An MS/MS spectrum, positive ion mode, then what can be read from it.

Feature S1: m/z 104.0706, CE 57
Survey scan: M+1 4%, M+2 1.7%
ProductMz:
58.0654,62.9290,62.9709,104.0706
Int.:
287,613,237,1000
Ion formula C4H10NO2+; adduct and structure open. It comes off at 295 s.

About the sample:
Sample origin: Homo sapiens
Instrument: Thermo Q Exactive HF hybrid Orbitrap
Study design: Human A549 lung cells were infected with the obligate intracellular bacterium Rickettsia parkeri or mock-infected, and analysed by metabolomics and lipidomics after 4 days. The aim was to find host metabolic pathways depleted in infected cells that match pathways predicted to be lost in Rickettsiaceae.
Time: 4 days
Treatment: mock infection (DMEM only)
Strain: A549
Material: A549 cells
Sample metadata: genotype: Human
Dataset: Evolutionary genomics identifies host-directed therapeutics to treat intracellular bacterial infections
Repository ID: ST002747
